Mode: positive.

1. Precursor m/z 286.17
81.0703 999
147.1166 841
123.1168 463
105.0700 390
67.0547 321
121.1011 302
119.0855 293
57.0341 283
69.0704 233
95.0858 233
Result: Low-mass fragments fit 123.1168 C9H15+, 105.0700 C8H9+, 81.0703 C6H9+. No formula scored well. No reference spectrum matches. Retention time: 3.2 min.

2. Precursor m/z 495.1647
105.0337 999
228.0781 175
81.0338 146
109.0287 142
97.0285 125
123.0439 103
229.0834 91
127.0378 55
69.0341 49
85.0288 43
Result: Low-mass fragments fit 109.0287 C6H5O2+, 97.0285 C5H5O2+, 81.0338 C5H5O+. No formula scored well. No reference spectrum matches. Retention time: 3.2 min.

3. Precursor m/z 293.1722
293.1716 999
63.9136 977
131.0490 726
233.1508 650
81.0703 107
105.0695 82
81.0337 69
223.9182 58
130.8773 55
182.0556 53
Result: Low-mass fragments fit 81.0703 C6H9+, 81.0337 C5H5O+. No formula scored well. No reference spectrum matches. Retention time: 3.6 min.

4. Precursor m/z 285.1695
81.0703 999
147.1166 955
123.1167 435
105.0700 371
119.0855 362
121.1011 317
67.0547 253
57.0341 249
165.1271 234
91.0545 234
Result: Low-mass fragments fit 147.1166 C11H15+, 123.1167 C9H15+, 81.0703 C6H9+. No formula scored well. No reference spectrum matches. Retention time: 3.2 min.

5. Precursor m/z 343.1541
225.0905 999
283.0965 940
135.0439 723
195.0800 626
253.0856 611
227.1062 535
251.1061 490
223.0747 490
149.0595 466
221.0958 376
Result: No formula scored well. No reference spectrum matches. Retention time: 3.5 min.

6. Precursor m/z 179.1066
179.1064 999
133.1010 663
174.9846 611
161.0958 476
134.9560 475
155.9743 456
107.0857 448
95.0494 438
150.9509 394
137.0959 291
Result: Low-mass fragments fit 161.0958 C11H13O+, 133.1010 C10H13+, 107.0857 C8H11+. No formula scored well. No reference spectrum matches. Retention time: 3.4 min.

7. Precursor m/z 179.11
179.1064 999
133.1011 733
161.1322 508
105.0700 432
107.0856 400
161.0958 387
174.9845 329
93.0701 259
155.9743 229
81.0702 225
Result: No formula scored well. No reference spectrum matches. Retention time: 3.6 min.

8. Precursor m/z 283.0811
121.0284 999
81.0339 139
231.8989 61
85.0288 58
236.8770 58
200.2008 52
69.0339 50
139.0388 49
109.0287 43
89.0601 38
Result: Low-mass fragments fit 85.0288 C4H5O2+, 81.0339 C5H5O+, 69.0339 C4H5O+. No formula scored well. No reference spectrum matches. Retention time: 3.4 min.

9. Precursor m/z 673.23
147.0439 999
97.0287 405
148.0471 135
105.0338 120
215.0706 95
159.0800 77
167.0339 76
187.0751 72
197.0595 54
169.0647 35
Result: Tentative composition C33H38NO14+. The selected precursor is its M+1 isotope peak. (p = 0.67). Retention time: 3.2 min.

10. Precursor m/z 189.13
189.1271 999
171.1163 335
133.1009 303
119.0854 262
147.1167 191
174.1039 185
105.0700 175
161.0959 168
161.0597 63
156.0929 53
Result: No formula scored well. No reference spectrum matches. Retention time: 3.6 min.

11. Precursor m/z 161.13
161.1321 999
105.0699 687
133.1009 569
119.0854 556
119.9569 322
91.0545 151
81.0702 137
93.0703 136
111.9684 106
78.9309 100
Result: Low-mass fragments fit 81.0702 C6H9+. No formula scored well. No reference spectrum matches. Retention time: 3.6 min.

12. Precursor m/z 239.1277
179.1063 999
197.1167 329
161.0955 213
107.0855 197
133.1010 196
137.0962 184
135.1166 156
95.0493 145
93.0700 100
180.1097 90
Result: Low-mass fragments fit 137.0962 C9H13O+, 133.1010 C10H13+, 107.0855 C8H11+. No formula scored well. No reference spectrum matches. Retention time: 3.4 min.

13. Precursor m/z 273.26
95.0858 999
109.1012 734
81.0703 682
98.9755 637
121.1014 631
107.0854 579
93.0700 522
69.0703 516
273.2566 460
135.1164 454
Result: Low-mass fragments fit 81.0703 C6H9+, 69.0703 C5H9+. No formula scored well. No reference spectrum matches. Retention time: 3.2 min.

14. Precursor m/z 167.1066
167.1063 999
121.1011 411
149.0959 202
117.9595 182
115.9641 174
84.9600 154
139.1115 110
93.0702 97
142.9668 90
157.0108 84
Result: Low-mass fragments fit 149.0959 C10H13O+, 139.1115 C9H15O+, 93.0702 C7H9+. No formula scored well. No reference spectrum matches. Retention time: 3.6 min.

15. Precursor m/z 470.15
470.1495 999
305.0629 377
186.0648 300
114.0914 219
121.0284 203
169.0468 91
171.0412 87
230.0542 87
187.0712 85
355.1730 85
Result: Low-mass fragments fit 114.0914 C6H12NO+. No formula scored well. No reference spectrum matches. Retention time: 3.3 min.

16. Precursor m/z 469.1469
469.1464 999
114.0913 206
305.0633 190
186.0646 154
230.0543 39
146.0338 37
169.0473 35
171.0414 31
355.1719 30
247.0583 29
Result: Low-mass fragments fit 114.0913 C6H12NO+. No formula scored well. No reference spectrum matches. Retention time: 3.3 min.

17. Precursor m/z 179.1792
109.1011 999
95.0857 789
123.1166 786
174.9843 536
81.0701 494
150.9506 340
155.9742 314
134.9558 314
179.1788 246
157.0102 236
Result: Low-mass fragments fit 123.1166 C9H15+, 109.1011 C8H13+, 95.0857 C7H11+. No formula scored well. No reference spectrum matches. Retention time: 3.3 min.

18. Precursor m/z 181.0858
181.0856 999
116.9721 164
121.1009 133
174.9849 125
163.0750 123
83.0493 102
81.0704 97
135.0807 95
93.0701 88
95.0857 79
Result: Low-mass fragments fit 135.0807 C9H11O+, 83.0493 C5H7O+, 81.0704 C6H9+. No formula scored well. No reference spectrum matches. Retention time: 3.4 min.

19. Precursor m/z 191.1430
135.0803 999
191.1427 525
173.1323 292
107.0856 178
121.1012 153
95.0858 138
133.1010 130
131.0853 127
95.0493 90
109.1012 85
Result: Low-mass fragments fit 173.1323 C13H17+, 135.0803 C9H11O+, 107.0856 C8H11+. No formula scored well. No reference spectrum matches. Retention time: 3.3 min.

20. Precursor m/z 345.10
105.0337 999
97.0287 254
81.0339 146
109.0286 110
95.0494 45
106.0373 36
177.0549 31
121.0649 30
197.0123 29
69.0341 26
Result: Low-mass fragments fit 109.0286 C6H5O2+, 97.0287 C5H5O2+, 81.0339 C5H5O+. No formula scored well. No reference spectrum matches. Retention time: 3.5 min.

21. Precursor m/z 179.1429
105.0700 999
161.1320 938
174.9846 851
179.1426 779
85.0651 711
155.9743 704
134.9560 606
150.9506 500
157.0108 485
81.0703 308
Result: Low-mass fragments fit 105.0700 C8H9+, 85.0651 C5H9O+, 81.0703 C6H9+. No formula scored well. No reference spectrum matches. Retention time: 3.6 min.

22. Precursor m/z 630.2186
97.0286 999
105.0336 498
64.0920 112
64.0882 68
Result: Low-mass fragments fit 97.0286 C5H5O2+. No formula scored well. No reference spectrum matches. Retention time: 3.5 min.

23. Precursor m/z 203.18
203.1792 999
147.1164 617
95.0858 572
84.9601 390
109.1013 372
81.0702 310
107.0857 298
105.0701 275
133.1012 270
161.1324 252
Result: Low-mass fragments fit 109.1013 C8H13+, 95.0858 C7H11+, 81.0702 C6H9+. No formula scored well. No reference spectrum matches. Retention time: 3.4 min.

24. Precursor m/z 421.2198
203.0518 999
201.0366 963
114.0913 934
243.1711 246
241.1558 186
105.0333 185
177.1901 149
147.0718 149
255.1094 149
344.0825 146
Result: Low-mass fragments fit 114.0913 C6H12NO+, 105.0333 C7H5O+. Possible markers: 105.0333 (benzoyl). No formula scored well. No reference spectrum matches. Retention time: 3.5 min.

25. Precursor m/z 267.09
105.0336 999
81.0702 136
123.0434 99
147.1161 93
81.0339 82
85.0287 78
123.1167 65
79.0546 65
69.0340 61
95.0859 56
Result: Low-mass fragments fit 85.0287 C4H5O2+, 81.0702 C6H9+, 81.0339 C5H5O+. No formula scored well. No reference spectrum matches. Retention time: 3.3 min.

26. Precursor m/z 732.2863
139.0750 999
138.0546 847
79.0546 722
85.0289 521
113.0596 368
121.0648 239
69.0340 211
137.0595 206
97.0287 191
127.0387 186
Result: Low-mass fragments fit 138.0546 C7H8NO2+, 85.0289 C4H5O2+, 79.0546 C6H7+. No formula scored well. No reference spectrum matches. Retention time: 3.4 min.

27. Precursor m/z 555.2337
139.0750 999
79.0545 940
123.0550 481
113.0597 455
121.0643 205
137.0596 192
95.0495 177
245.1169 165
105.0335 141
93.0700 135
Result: Low-mass fragments fit 123.0550 C6H7N2O+, 113.0597 C6H9O2+, 79.0545 C6H7+. No formula scored well. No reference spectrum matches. Retention time: 3.3 min.

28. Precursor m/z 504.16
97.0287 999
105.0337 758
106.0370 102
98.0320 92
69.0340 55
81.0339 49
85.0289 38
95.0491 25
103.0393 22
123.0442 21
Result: Low-mass fragments fit 97.0287 C5H5O2+, 69.0340 C4H5O+. No formula scored well. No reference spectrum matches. Retention time: 3.5 min.

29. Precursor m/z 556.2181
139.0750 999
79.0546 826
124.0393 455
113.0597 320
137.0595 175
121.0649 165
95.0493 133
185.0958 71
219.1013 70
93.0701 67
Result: Low-mass fragments fit 124.0393 C6H6NO2+, 113.0597 C6H9O2+, 79.0546 C6H7+. No formula scored well. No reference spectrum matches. Retention time: 3.4 min.

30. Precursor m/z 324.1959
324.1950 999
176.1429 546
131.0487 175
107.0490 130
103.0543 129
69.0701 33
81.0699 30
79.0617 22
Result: Low-mass fragments fit 107.0490 C7H7O+, 103.0543 C8H7+, 69.0701 C5H9+. No formula scored well. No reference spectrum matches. Retention time: 3.6 min.

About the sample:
Organism: Euphorbiaceae
Instrument: Q-Exactive Plus
Preparation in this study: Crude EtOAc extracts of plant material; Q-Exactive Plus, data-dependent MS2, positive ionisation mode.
Study design: A collection of crude ethyl acetate extracts from New Caledonian Euphorbiaceae plant species, profiled by untargeted LC-MS/MS for natural product discovery and molecular networking. Each run is a different plant sample, so there is no designed comparison between conditions.
Method: Q-Exactive Plus, ddMS2, positive mode
Material: plant crude extract
Extract: ethyl acetate
Setting: New Caledonia
Study: New Caledonian Euphorbiaceae part1
Repository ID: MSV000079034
